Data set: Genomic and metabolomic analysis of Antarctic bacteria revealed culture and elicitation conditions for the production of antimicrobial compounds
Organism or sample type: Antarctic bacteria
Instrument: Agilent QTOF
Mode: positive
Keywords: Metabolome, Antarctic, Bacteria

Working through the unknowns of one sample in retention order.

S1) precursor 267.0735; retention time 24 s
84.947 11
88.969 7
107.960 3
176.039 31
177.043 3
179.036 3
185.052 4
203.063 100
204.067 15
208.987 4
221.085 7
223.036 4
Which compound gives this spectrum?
Ion formula probably C10H16N2NaO3S+. This scan alone may not settle the call. (p = 0.63).
Peaks: 88.969 C2HO2S+ (C8H15N2NaO lost) | 176.039 C6H10NO3S+ (C4H6NNa lost) | 203.063 C9H12N2NaS+ (CH2O2 + H2O lost)
Candidates for C10H16N2O3S [M+Na]+, with the chance of each: Cyclo(L-Pro-OMet), C[S+]([O-])CCC1NC(=O)C2CCCN2C1=O 22% | other 78%

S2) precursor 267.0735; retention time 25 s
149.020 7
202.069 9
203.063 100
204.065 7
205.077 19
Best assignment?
Ion formula probably C10H16N2NaO3S+. This scan alone may not settle the call. (p = 0.64).
Peaks: 149.020 C6H6NaO3+ (C4H10N2S lost) | 203.063 C9H12N2NaS+ (CH2O2 + H2O lost) | 205.077 C9H14N2NaS+ (CH2O3 lost)
Candidates for C10H16N2O3S [M+Na]+, with the chance of each: Cyclo(L-Pro-OMet), C[S+]([O-])CCC1NC(=O)C2CCCN2C1=O 22% | other 78%

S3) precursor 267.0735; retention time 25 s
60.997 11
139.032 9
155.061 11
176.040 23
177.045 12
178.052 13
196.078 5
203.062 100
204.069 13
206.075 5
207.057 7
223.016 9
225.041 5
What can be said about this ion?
Ion formula probably C10H16N2NaO3S+. This scan alone may not settle the call. (p = 0.61).
Peaks: 139.032 C6H7N2S+ (C4H9NaO3 lost) | 177.045 C7H10N2NaS+ (C3H6O3 lost) | 178.052 C6H12NO3S+ (C4H4NNa lost) | 203.062 C9H12N2NaS+ (CH2O2 + H2O lost) | 204.069 C8H14NO3S+ (C2H2NNa lost) | 207.057 C8H12N2NaOS+ (C2H4O2 lost)
Candidates for C10H16N2O3S [M+Na]+, with the chance of each: Cyclo(L-Pro-OMet), C[S+]([O-])CCC1NC(=O)C2CCCN2C1=O 22% | other 78%

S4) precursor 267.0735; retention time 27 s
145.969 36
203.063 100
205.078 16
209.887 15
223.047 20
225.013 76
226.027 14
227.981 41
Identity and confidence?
Ion formula probably C10H16N2NaO3S+. This scan alone may not settle the call.

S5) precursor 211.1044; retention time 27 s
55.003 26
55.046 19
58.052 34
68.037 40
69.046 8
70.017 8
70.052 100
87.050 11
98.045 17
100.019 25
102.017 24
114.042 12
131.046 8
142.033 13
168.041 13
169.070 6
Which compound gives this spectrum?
Fragments with one fitting formula: 102.017 C3H4NO3+, 69.046 C3H5N2+. Formula: undetermined. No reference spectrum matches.

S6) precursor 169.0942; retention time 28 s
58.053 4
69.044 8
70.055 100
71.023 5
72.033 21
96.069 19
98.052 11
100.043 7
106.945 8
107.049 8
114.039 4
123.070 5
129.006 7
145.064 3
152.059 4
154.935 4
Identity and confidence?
Ion formula probably C6H14N2NaO2+. This ion alone may not settle the call. Much of the strong signal is not assigned to this ion.

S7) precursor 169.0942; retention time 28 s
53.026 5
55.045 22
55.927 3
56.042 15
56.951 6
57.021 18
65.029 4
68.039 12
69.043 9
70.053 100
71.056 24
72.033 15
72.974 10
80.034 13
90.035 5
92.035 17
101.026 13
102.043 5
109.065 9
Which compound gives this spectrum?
Ion formula probably C6H14N2NaO2+. This ion alone may not settle the call. (p = 0.52)

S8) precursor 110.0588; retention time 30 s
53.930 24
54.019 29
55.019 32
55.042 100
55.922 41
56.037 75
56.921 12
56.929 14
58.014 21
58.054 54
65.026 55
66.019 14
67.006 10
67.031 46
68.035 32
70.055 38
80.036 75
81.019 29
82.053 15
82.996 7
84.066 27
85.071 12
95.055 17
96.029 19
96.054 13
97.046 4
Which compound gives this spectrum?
Ion formula C6H8NO+; adduct and structure open. This scan alone may not settle the call. Much of the strong signal is not assigned to this ion.

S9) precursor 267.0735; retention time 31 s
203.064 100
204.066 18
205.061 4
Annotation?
Ion formula probably C10H16N2NaO3S+. This scan alone may not settle the call.

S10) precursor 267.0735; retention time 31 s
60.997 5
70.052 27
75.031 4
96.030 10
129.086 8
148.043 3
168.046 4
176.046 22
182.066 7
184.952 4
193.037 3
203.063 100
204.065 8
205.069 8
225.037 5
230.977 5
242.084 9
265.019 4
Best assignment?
Ion formula probably C10H16N2NaO3S+. This scan alone may not settle the call.

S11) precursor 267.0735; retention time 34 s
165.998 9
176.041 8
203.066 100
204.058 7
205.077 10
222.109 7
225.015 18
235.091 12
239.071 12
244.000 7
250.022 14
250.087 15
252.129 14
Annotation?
Ion formula probably C10H16N2NaO3S+. This scan alone may not settle the call. (p = 0.66).
Peaks: 203.066 C10H12NaO3+ (H4N2S lost) | 205.077 C9H14N2NaS+ (CH2O3 lost)
Candidates for C10H16N2O3S [M+Na]+, with the chance of each: Cyclo(L-Pro-OMet), C[S+]([O-])CCC1NC(=O)C2CCCN2C1=O 26% | other 74%

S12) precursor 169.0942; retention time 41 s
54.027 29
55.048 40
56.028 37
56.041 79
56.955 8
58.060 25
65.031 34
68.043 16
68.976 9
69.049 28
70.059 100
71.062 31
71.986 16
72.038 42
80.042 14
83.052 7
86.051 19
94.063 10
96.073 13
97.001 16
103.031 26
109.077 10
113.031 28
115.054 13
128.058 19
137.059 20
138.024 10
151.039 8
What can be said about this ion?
Precursor loses C4H8 to 113.031, C2H5NO2 to 94.063. Formula: undetermined. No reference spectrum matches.

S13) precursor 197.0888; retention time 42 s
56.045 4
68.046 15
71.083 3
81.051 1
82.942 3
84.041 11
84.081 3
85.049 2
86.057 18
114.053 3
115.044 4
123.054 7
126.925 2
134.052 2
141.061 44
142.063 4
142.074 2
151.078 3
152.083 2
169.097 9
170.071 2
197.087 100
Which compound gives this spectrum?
Precursor loses C5H7NO3 to 68.046. Fragments with one fitting formula: 84.081 C5H10N+. Formula: undetermined. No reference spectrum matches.

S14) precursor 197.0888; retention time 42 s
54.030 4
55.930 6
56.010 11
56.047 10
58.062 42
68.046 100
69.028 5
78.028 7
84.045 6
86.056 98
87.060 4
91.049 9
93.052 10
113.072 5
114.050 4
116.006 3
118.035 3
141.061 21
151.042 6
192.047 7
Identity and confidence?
Precursor loses C5H7NO3 to 68.046. Fragments with one fitting formula: 84.045 C4H6NO+. Formula: undetermined. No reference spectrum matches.

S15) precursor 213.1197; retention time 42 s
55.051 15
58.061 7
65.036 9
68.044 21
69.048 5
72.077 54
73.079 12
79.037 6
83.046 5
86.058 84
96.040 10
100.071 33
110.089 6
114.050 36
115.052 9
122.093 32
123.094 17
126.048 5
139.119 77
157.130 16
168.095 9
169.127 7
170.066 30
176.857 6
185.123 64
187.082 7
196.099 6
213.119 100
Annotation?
Precursor loses C2H2O3 to 139.119. Fragments with one fitting formula: 79.037 C2H7O3+. Formula: undetermined. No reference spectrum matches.
